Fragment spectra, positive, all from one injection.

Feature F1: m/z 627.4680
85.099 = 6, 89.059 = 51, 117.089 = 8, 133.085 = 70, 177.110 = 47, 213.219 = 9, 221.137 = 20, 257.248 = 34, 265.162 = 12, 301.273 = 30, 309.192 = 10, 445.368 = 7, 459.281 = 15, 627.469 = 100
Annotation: Low-mass fragments fit 133.085 C6H13O3+, 89.059 C4H9O2+. Often a marker: 133.085 (polyethylene glycol unit), 89.059 (polyethylene glycol unit); isomers are possible. No confident formula. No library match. Eluted at 384 s.

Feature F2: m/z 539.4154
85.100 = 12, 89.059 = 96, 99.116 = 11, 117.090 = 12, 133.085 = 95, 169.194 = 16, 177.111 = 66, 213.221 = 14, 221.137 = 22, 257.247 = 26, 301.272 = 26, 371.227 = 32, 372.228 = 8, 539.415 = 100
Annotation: Tentatively Octaethylene glycol monododecyl ether, CCCCCCCCCCCCOCCOCCOCCOCCOCCOCCOCCOCCO or a related isomer (C28H58O9, [M+H]+). (p = 0.51). Eluted at 385 s.
Ranked candidates for C28H58O9 [M+H]+: Octaethylene glycol monododecyl ether, CCCCCCCCCCCCOCCOCCOCCOCCOCCOCCOCCOCCO, p=51%; none of these, p=49%

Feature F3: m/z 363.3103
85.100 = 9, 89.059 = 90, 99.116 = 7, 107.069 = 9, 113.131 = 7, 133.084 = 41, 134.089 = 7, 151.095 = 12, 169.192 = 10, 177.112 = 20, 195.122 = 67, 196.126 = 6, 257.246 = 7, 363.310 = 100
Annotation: Tentatively 3,6,9,12-Tetraoxatetracosan-1-ol, CCCCCCCCCCCCOCCOCCOCCOCCO or a related isomer (C20H42O5, [M+H]+). Likely class: Organooxygen compounds. (p = 0.58). Eluted at 388 s.
Ranked candidates for C20H42O5 [M+H]+: 3,6,9,12-Tetraoxatetracosan-1-ol, CCCCCCCCCCCCOCCOCCOCCOCCO, p=41%; none of these, p=59%

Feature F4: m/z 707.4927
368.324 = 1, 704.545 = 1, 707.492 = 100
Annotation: Ion formula probably C46H69NaO2P+. This scan alone may not settle the call. Eluted at 389 s.

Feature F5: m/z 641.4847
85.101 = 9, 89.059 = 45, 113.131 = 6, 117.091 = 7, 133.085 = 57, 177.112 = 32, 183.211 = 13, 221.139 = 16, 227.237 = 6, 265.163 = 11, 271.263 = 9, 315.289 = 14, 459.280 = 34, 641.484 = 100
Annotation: Low-mass fragments fit 133.085 C6H13O3+, 117.091 C6H13O2+, 89.059 C4H9O2+, 85.101 C6H13+. Often a marker: 133.085 (polyethylene glycol unit), 89.059 (polyethylene glycol unit); isomers are possible. No confident formula. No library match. Eluted at 390 s.

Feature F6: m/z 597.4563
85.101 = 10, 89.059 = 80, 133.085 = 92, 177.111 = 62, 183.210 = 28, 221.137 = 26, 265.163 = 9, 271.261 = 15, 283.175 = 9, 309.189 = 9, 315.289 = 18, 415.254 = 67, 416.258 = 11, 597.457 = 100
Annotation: C31H65O10+; most likely C31H64O10 as [M+H]+. No structure assigned. (p = 0.84). Eluted at 398 s.
Ranked candidates for C31H64O10 [M+H]+: CCCCCCCCCCCCCOCCOCCOCCOCCOCCOCCOCCOCCOCCO, p=35%; CCCCCCCCCCC(C)COCCOCCOCCOCCOCCOCCOCCOCCOCCO, p=4%; CC(C)CCCCCCCCCCOCCOCCOCCOCCOCCOCCOCCOCCOCCO, p=4%; CCCCCCCC(CCCCC)OCCOCCOCCOCCOCCOCCOCCOCCOCCO, p=3%; none of these, p=54%

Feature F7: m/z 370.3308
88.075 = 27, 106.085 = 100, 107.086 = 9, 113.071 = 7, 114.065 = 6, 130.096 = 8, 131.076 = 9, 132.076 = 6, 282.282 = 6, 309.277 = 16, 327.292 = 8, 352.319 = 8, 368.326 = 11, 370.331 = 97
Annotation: Peaks explained: 352.319 C22H42NO2+, 309.277 C20H37O2+, 107.086 C8H11+, 106.085 C4H12NO2+, 88.075 C4H10NO+. A weak lead: FA 18:1 amide of diethanolamine, C22H43NO3, [M+H]+. (p = 0.64). Eluted at 398 s.

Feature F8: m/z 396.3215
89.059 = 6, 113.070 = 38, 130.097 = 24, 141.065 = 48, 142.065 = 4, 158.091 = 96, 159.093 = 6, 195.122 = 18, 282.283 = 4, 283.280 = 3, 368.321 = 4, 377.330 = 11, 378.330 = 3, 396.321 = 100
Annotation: Main product ions: 158.091 C6H12N3O2+, 141.065 C6H9N2O2+, 113.070 C5H9N2O+. Ion formula probably C22H42N3O3+. (p = 0.74). Eluted at 398 s.

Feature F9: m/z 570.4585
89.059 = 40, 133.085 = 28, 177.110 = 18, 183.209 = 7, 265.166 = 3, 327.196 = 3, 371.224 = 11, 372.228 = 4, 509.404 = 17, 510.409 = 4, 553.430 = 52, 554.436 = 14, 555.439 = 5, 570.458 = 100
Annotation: Losses from the precursor: NH3 to 553.430. Low-mass fragments fit 89.059 C4H9O2+. Often a marker: 89.059 (polyethylene glycol unit); isomers are possible. No confident formula. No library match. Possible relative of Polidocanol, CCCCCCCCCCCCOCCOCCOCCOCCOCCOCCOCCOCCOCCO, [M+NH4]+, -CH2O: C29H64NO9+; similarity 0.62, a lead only. Eluted at 399 s.

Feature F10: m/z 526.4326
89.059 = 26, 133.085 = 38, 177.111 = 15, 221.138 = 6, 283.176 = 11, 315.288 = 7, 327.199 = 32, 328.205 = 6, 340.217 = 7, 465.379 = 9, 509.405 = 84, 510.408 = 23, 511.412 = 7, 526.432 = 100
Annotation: Losses from the precursor: NH3 to 509.405. Ion formula probably C27H60NO8+. Another ion of the same compound would help confirm this. Eluted at 400 s.

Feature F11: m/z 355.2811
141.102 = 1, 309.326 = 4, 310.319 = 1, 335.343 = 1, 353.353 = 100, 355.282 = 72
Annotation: Ion formula C19H40NaO4+; adduct and structure open. Another ion of the same compound would help confirm this. Eluted at 402 s.

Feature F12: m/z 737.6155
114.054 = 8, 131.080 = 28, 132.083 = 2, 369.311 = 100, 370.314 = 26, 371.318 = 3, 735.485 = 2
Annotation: Ion formula probably C42H81N4O6+. (p = 0.87). Eluted at 403 s.

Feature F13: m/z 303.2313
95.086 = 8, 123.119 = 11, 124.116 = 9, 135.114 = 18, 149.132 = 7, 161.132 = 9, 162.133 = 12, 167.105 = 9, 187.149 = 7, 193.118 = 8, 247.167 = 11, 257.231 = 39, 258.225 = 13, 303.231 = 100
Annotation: Losses from the precursor: C4H8 to 247.167. Ion formula probably C20H31O2+. Eluted at 405 s.

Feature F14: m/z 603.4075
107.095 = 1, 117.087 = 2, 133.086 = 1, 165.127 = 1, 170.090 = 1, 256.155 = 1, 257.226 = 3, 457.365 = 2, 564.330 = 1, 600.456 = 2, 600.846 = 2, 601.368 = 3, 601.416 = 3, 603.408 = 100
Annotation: Ion formula probably C30H60NaO10+. Another ion of the same compound would help confirm this. Eluted at 406 s.

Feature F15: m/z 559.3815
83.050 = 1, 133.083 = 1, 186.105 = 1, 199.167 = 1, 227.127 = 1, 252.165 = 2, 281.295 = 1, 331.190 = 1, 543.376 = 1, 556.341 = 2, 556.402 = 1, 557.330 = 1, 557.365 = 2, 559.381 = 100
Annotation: Ion formula probably C28H56NaO9+. This scan alone may not settle the call. Eluted at 407 s.

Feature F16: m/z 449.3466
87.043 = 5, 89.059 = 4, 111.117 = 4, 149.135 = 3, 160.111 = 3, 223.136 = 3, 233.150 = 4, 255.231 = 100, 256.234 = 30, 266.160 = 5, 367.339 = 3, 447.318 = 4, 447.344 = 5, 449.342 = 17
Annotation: Ion formula probably C24H49O7+. (p = 0.58). Eluted at 407 s.

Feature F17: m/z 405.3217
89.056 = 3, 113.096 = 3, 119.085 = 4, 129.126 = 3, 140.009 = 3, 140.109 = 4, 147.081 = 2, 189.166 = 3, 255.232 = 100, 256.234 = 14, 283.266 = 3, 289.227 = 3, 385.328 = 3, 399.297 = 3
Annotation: Ion formula probably C22H45O6+. This scan alone may not settle the call. Eluted at 408 s.

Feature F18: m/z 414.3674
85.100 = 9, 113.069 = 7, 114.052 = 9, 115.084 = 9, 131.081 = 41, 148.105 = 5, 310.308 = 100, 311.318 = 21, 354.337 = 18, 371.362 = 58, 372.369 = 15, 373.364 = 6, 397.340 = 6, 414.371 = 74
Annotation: Low-mass fragments fit 85.100 C6H13+. Ranked ion formulas (unconfirmed): C23H48N3O3+ (64% of fragment height). The first would be C23H47N3O3 as [M+H]+. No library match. Eluted at 410 s.

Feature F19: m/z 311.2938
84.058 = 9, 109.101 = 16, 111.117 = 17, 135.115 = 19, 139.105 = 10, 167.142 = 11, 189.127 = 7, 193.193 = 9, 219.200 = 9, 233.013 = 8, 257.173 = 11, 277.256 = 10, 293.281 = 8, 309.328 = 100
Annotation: Ion formula probably C20H39O2+. Eluted at 410 s.

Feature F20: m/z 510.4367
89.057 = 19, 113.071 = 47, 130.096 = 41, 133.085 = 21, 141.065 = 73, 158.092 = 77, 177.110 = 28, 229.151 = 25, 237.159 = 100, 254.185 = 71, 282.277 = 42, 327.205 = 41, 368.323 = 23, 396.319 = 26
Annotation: Low-mass fragments fit 141.065 C6H9N2O2+, 130.096 C5H12N3O+, 113.071 C5H9N2O+. No confident formula. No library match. Eluted at 410 s.

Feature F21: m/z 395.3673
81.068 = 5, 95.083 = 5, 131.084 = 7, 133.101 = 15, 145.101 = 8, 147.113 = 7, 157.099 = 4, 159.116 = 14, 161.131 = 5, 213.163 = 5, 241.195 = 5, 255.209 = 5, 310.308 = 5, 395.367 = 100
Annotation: Ion formula C29H47+; adduct and structure open. This scan alone may not settle the call. (p = 0.93). Eluted at 412 s.

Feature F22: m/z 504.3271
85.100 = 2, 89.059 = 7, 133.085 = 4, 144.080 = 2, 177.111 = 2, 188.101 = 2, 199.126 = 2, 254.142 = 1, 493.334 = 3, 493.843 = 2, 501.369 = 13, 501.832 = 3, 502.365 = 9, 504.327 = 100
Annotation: Low-mass fragments fit 144.080 C10H10N+, 89.059 C4H9O2+, 85.100 C6H13+. Often a marker: 89.059 (polyethylene glycol unit); isomers are possible. No confident formula. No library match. Eluted at 415 s.

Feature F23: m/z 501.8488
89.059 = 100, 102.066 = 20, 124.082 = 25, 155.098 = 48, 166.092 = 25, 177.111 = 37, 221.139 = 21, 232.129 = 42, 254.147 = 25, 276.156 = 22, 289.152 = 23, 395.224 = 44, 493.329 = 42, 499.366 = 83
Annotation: Low-mass fragments fit 102.066 C3H8N3O+, 89.059 C4H9O2+. Often a marker: 89.059 (polyethylene glycol unit); isomers are possible. No confident formula. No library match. Eluted at 415 s.

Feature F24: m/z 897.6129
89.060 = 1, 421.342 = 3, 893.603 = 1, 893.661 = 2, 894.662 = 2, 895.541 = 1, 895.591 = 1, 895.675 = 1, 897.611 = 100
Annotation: Ion formula probably C44H90NaO16+. Another ion of the same compound would help confirm this. Eluted at 415 s.

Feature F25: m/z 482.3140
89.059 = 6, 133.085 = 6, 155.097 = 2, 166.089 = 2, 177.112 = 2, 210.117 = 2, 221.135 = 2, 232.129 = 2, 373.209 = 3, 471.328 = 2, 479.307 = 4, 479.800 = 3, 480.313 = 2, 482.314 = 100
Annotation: Low-mass fragments fit 89.059 C4H9O2+. Often a marker: 89.059 (polyethylene glycol unit); isomers are possible. No confident formula. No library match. Eluted at 416 s.

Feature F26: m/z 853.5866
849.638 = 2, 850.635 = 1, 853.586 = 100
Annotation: Ion formula probably C42H86NaO15+. Another ion of the same compound would help confirm this. Eluted at 417 s.

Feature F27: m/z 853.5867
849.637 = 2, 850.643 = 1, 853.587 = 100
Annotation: Ion formula probably C42H86NaO15+. Another ion of the same compound would help confirm this. Eluted at 417 s.

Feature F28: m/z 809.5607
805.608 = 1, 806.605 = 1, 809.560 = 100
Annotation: Ion formula probably C40H82NaO14+. Another ion of the same compound would help confirm this. Eluted at 418 s.

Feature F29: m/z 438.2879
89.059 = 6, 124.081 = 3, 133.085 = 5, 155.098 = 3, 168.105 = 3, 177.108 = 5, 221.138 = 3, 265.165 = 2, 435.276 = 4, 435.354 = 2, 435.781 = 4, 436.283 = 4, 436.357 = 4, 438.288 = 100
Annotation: Low-mass fragments fit 133.085 C6H13O3+, 89.059 C4H9O2+. Often a marker: 133.085 (polyethylene glycol unit), 89.059 (polyethylene glycol unit); isomers are possible. No confident formula. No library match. Eluted at 418 s.
